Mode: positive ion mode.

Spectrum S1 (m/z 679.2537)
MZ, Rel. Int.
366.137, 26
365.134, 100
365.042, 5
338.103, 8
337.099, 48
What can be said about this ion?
Candidate ion formulas, none certain: C28H43N2O17+ (93% of fragment height). Retention 1.5 min.

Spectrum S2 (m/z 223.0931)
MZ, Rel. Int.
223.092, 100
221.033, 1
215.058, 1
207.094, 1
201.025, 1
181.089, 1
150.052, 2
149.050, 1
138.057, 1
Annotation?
Tentative composition C10H16NaO4+. A better scan would help confirm this. Retention 1.9 min.

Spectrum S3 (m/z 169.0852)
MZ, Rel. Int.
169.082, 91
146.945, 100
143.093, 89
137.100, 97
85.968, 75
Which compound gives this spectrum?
Tentative composition C9H13O3+. A better scan would help confirm this. Retention 1.7 min.

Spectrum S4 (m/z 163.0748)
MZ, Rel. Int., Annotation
163.076, 100, C10H11O2+ (precursor)
141.978, 9, 
127.078, 8, 
105.033, 63, C7H5O+ (C3H6O lost)
105.002, 7, 
What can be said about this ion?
Ion C10H11O2+, likely [M+H]+ of C10H10O2; structure open. Confidence 0.80. Retention 2.1 min.
Structure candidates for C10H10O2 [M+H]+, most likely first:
  Allyl benzoate, C=CCOC(=O)c1ccccc1, p=25%
  Benzoylacetone, CC(=O)CC(=O)c1ccccc1, p=11%
  1-(7-methoxycyclohepta-1,3,4,6-tetraen-1-yl)ethanone, COC1=CC=C=CC=C1C(C)=O, p=7%
  not listed, p=57%

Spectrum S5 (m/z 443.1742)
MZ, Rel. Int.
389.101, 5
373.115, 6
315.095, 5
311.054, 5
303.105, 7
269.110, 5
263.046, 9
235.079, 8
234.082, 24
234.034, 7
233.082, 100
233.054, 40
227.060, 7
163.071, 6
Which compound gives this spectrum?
Candidate ion formulas, none certain: C22H27N4O4S+ (93% of fragment height). Retention 1.1 min.

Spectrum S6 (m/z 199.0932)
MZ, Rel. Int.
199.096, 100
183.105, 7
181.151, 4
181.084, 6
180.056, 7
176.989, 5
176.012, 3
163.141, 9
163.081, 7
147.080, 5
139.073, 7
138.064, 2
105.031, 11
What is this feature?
Mass differences fit H2O to 181.084, C2H4O2 to 139.073. Retention 1.9 min.

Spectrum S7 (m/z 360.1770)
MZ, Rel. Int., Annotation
293.170, 12, 
285.051, 10, 
282.084, 12, 
233.099, 13, C17H13O+ (C3H13NO4 lost)
199.096, 10, C10H15O4+ (C10H11NO lost)
199.056, 19, 
179.024, 10, 
164.077, 9, 
164.021, 12, 
163.074, 100, C10H11O2+ (C10H15NO3 lost)
163.043, 41, 
140.044, 10, 
116.073, 11, 
105.037, 15, 
Which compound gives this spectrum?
Tentative composition C20H26NO5+. A better scan would help confirm this. Confidence 0.87. Retention 1.7 min.
Structure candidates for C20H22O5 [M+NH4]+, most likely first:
  Di(propylene glycol) dibenzoate, CC(COCC(C)OC(=O)c1ccccc1)OC(=O)c1ccccc1, p=24%
  not listed, p=76%

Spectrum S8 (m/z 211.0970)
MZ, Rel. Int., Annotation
211.093, 23, 
195.082, 5, 
162.011, 4, 
150.068, 14, 
149.061, 100, C9H9O2+ (piece *CCOC(=O)c1ccccc1)
148.986, 6, 
123.083, 4, 
106.038, 6, 
105.035, 43, C7H5O+ benzoyl
105.014, 5, 
What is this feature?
[M+H]+ of C11H14O4, probably 2-(2-Hydroxyethoxy)ethyl benzoate, O=C(OCCOCCO)c1ccccc1. Confidence 0.73. Retention 2.1 min.
Structure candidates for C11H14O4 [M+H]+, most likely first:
  2-(2-Hydroxyethoxy)ethyl benzoate, O=C(OCCOCCO)c1ccccc1, p=73%
  not listed, p=27%

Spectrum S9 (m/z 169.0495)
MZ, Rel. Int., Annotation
169.049, 100, C8H9O4+ (precursor)
151.078, 3, 
141.056, 21, C7H9O3+ (CO lost)
141.019, 4, C6H5O4+ (C2H4 lost)
126.037, 4, 
125.061, 6, C7H9O2+ (CO2 lost)
109.033, 3, 
93.033, 2, C6H5O+ (C2H4O3 lost)
Annotation?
Ion C8H9O4+, likely [M+H]+ of C8H8O4; structure open. A better scan would help confirm this. Confidence 0.88. Retention 2.1 min.
Structure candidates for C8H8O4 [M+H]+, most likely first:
  2,6-Dimethoxyquinone, COC1=CC(=O)C=C(OC)C1=O, p=31%
  3-methoxy-6-methylcyclohex-5-ene-1,2,4-trione, COC1C(=O)C=C(C)C(=O)C1=O, p=8%
  not listed, p=61%

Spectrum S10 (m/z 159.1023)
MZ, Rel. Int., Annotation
159.102, 38, C8H15O3+ (precursor)
141.091, 100, C8H13O2+ (H2O lost)
124.993, 4, 
123.063, 12, 
113.087, 20, 
111.085, 26, 
98.069, 17, 
97.066, 42, C6H9O+ (C2H6O2 lost)
95.088, 21, 
Identity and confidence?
Ion C8H15O3+, likely [M+H]+ of C8H14O3; structure open. A better scan would help confirm this. Confidence 0.89. Retention 1.6 min.

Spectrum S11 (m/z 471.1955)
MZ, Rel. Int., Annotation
447.042, 16, 
425.129, 14, 
338.100, 18, 
337.097, 28, 
320.055, 17, 
308.059, 15, 
261.112, 100, 
261.061, 33, 
235.081, 17, 
233.086, 29, 
231.087, 13, C10H15O6+
216.024, 13, 
214.257, 17, 
180.022, 20, 
What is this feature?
Ion C24H32NaO8+, likely [M+Na]+ of C24H32O8; structure open. A better scan would help confirm this. Confidence 0.75. Retention 1.8 min.

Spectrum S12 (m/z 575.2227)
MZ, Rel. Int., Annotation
367.131, 10, C23H20NaO3+
366.142, 11, 
365.135, 100, 
338.104, 13, 
337.100, 47, 
262.116, 10, 
261.112, 39, 
259.165, 4, C15H24NaO2+
233.079, 10, 
What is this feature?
Ion C31H36NaO9+, likely [M+Na]+ of C31H36O9; structure open. Confidence 0.76. Retention 2.1 min.

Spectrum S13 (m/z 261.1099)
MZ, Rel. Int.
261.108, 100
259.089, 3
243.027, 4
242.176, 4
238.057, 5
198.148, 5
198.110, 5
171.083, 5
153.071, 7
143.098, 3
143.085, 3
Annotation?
Tentative composition C13H18NaO4+. This ion alone may not settle the call. Retention 1.4 min.

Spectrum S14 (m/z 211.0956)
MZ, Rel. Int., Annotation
211.096, 20, C11H15O4+ (precursor)
163.027, 5, 
161.994, 5, 
150.060, 10, 
149.061, 100, C9H9O2+ (piece *CCOC(=O)c1ccccc1)
123.114, 5, 
105.033, 48, C7H5O+ benzoyl
Best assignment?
[M+H]+ of C11H14O4, probably 2-(2-Hydroxyethoxy)ethyl benzoate, O=C(OCCOCCO)c1ccccc1. Class: Benzene and substituted derivatives. Confidence 0.74. Retention 1.1 min.
Structure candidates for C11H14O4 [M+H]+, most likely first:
  2-(2-Hydroxyethoxy)ethyl benzoate, O=C(OCCOCCO)c1ccccc1, p=74%
  not listed, p=26%

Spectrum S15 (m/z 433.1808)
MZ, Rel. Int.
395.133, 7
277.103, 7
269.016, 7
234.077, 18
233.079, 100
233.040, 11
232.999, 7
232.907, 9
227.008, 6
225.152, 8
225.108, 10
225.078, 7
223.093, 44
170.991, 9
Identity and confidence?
Candidate ion formulas, none certain: C18H29N2O10+ (83% of fragment height). Retention 1.9 min.

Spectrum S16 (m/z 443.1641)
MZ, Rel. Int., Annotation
441.229, 7, 
412.993, 5, 
389.174, 10, 
336.154, 7, 
315.089, 7, C17H15O6+ (C5H13NaO2 lost)
315.046, 6, C14H12NaO7+ (C8H16O lost)
288.999, 5, C11H6NaO8+ (C11H22 lost)
269.126, 7, 
256.057, 6, 
234.080, 12, 
234.051, 8, 
233.081, 100, C13H13O4+
225.109, 8, C10H18NaO4+
184.091, 8, 
What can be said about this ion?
Tentative composition C22H28NaO8+. A better scan would help confirm this. Confidence 0.83. Retention 1.7 min.
Structure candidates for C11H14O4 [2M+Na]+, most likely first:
  Methylxanthoxylin, COc1cc(OC)c(C(C)=O)c(O)c1C, p=17%
  not listed, p=83%

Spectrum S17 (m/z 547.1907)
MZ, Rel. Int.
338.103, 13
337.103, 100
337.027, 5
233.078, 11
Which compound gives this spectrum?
Candidate ion formulas, none certain: C26H31N2O11+ (83% of fragment height). Retention 2.1 min.

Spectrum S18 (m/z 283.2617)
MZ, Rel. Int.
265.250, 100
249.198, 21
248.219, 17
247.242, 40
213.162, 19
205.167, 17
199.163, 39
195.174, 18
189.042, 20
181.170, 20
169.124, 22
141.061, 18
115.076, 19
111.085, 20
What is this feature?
Ion C18H35O2+, likely [M+H]+ of C18H34O2; structure open. Retention 1.6 min.

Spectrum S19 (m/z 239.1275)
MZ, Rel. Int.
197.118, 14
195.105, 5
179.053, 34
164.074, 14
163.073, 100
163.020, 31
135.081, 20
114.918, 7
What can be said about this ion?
Composition C13H19O4+; not identified further. A better scan would help confirm this. Some main peaks are unassigned, so the spectrum may be mixed. Retention 1.6 min.

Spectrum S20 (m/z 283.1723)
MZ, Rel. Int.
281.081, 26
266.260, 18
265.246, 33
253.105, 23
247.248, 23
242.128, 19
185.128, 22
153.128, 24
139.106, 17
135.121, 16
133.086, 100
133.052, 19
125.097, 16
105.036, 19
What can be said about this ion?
Tentative composition C12H27O7+. A better scan would help confirm this. Retention 2.1 min.

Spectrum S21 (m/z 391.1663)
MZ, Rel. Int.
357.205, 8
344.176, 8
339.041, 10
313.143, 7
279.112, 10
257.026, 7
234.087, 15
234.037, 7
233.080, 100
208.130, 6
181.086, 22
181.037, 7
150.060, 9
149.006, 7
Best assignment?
Candidate ion formulas, none certain: C20H27N2O4S+ (72% of fragment height). Retention 1.6 min.

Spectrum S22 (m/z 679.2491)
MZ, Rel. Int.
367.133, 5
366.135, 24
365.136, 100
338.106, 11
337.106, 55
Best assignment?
Tentative composition C35H35N8O5S+. A better scan would help confirm this. Confidence 0.63. Retention 2.1 min.
Structure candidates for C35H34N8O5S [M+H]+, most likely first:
  [C-]#[N+]C(=Cc1cc2c(s1)-c1ccc(N(C)CCOC(=O)NCc3ccc(COc4nc(N)nc5nc[nH]c45)cc3)cc1C2(C)C)C(=O)OC, p=21%
  COC(=O)C(C#N)=Cc1cc2c(s1)-c1ccc(N(C)CCOC(=O)NCc3ccc(COc4nc(N)nc5nc[nH]c45)cc3)cc1C2(C)C, p=6%
  not listed, p=73%

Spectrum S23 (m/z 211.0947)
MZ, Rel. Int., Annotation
193.162, 5, 
150.085, 5, 
150.064, 10, 
149.058, 100, C9H9O2+ (piece *CCOC(=O)c1ccccc1)
143.105, 4, 
105.031, 23, 
Identity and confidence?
[M+H]+ of C11H14O4, probably 2-(2-Hydroxyethoxy)ethyl benzoate, O=C(OCCOCCO)c1ccccc1. Class: Benzene and substituted derivatives. A better scan would help confirm this. Confidence 0.76. Retention 1.8 min.
Structure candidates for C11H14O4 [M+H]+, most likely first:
  2-(2-Hydroxyethoxy)ethyl benzoate, O=C(OCCOCCO)c1ccccc1, p=76%
  not listed, p=24%

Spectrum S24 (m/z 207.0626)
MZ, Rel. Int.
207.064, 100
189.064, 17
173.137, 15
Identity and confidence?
Tentative composition C9H12NaO4+. A better scan would help confirm this. Retention 1.2 min.

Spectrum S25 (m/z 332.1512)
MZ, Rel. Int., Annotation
315.099, 6, 
298.053, 7, 
260.031, 8, 
236.057, 6, C11H10NO5+ (C7H12 lost)
218.041, 6, 
169.092, 9, 
167.072, 12, C9H11O3+ (C9H11NO2 lost)
165.049, 6, 
150.065, 14, 
150.033, 5, 
149.059, 100, C9H9O2+ (C9H13NO3 lost)
149.017, 7, 
129.053, 6, 
105.040, 5, 
Best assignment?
Ion C18H22NO5+, likely [M+NH4]+ of C18H18O5; structure open. A better scan would help confirm this. Confidence 0.70. Retention 2.1 min.
Structure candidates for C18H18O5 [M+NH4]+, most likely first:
  Diethylene glycol dibenzoate, O=C(OCCOCCOC(=O)c1ccccc1)c1ccccc1, p=32%
  not listed, p=68%

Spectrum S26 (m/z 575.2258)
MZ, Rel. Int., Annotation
514.074, 5, 
433.079, 5, 
396.968, 5, 
366.137, 30, 
365.133, 100, C20H22NaO5+
338.097, 16, 
338.073, 13, 
337.105, 67, 
337.036, 7, 
263.124, 4, C13H20NaO4+
261.111, 38, 
261.085, 20, 
233.080, 11, 
158.185, 7, 
Best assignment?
Ion C31H36NaO9+, likely [M+Na]+ of C31H36O9; structure open. A better scan would help confirm this. Confidence 0.73. Retention 1.5 min.

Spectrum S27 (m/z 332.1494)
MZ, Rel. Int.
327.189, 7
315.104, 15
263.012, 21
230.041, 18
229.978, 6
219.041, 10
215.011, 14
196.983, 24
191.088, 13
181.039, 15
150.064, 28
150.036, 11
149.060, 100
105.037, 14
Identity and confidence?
Tentative composition C18H22NO5+. A better scan would help confirm this. Some main peaks are unassigned, so the spectrum may be mixed. Retention 1.4 min.

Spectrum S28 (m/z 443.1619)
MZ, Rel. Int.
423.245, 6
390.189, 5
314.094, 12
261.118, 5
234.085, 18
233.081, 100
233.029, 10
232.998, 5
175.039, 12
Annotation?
Tentative composition C22H28NaO8+. A better scan would help confirm this. Confidence 0.87. Retention 1.1 min.
Structure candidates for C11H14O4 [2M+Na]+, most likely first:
  Methylxanthoxylin, COc1cc(OC)c(C(C)=O)c(O)c1C, p=19%
  not listed, p=81%

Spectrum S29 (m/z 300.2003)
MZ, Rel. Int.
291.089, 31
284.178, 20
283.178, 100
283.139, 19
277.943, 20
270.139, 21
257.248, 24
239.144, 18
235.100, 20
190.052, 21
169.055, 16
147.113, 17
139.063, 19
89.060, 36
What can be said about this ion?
Composition C12H30NO7+; not identified further. A better scan would help confirm this. Some main peaks are unassigned, so the spectrum may be mixed. Retention 2.1 min.

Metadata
Source: Homo sapiens
Instrument: maXis
Preparation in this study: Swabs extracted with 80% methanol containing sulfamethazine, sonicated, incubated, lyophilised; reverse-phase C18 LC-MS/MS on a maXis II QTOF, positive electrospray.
Method: reverse phase C18, positive ESI, maXis II
Treatment: decomposition of donor body outdoors
Clinical group: deceased
Extract: 80% methanol
Material: skin swab
Project: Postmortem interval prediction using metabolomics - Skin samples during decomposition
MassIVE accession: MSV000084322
